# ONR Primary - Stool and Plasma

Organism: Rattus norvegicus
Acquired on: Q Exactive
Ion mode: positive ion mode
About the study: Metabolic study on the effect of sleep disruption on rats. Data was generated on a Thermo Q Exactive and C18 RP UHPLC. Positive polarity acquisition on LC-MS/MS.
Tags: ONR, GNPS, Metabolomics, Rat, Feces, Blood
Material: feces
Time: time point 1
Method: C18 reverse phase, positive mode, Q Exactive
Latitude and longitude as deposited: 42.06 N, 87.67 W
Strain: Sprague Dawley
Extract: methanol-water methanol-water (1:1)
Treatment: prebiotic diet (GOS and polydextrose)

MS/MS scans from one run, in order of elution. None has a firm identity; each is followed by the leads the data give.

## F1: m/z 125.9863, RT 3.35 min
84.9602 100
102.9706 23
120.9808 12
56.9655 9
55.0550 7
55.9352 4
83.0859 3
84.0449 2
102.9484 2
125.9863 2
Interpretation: Likely calcium adduct ion: CaC3H4NO2+. Confidence 0.65.

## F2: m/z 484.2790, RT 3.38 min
206.1176 100 C12H16NO2+
318.2173 91 C18H28N3O2+
336.2266 41
277.1909 33 C16H25N2O2+
86.0969 19 C5H12N+
84.0811 13 C5H10N+
107.0492 13 C7H7O+
171.1489 12 C9H19N2O+
70.0659 11 C4H8N+
110.0714 11 C5H8N3+
Interpretation: [M+H]+ of C27H37N3O5; best candidate, uncertain: CC(=O)NCCCCN(CCCNC(=O)CCc1ccc(O)cc1)C(=O)CCc1ccc(O)cc1. Confidence 0.64.
Candidates for C27H37N3O5 [M+H]+, with the chance of each: CC(=O)NCCCCN(CCCNC(=O)CCc1ccc(O)cc1)C(=O)CCc1ccc(O)cc1: 64%; something else: 36%

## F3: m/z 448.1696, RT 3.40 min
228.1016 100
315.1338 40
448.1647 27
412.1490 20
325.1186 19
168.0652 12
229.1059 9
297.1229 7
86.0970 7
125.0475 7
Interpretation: Mass differences fit 2 H2O to 412.1490. Fragments with one fitting formula: 86.0970 C5H12N+.

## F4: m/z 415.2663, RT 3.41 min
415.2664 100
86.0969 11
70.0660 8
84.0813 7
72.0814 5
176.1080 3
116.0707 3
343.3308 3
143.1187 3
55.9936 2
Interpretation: Formula candidates: C18H35N6O5+, score 0.18. Fragments with one fitting formula: 143.1187 C7H15N2O+, 116.0707 C5H10NO2+, 86.0969 C5H12N+, 84.0813 C5H10N+, 72.0814 C4H10N+, 70.0660 C4H8N+.

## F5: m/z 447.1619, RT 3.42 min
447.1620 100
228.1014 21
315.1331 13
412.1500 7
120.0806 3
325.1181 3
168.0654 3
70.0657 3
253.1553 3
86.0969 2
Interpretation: Fragments with one fitting formula: 120.0806 C8H10N+, 86.0969 C5H12N+, 70.0657 C4H8N+.

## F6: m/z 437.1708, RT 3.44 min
378.0971 100 C21H16NO6+ (loss of C3H9N)
420.1440 97 C24H22NO6+ (loss of NH3)
72.0814 87 C4H10N+
437.1675 35 C24H25N2O6+ (precursor)
86.0971 16 C5H12N+
84.0814 14 C5H10N+
70.0657 14 C4H8N+
379.0984 14
421.1458 11
349.0749 9
Interpretation: Best ion formula, uncertain: C24H25N2O6+. Confidence 0.82.

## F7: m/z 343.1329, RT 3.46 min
184.0428 100 C8H10NO2S+
343.1320 46 C15H23N2O5S+ (precursor)
86.0972 19 C5H12N+
124.0759 12 C7H10NO+
84.0815 11 C5H10N+
297.1281 10 C14H21N2O3S+ (loss of CH2O2)
126.0550 8 C6H8NO2+
185.0465 7
70.0657 6 C4H8N+
139.1434 4
Interpretation: Best ion formula, uncertain: C15H23N2O5S+. Likely class: Carboxylic acids and derivatives. Confidence 0.66.

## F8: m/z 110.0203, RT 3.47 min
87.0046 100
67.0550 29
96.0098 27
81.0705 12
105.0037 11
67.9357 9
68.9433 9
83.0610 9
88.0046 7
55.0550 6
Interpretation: Likely magnesium adduct ion: MgC2H4N3O+. A better scan would help confirm this. Confidence 0.90.
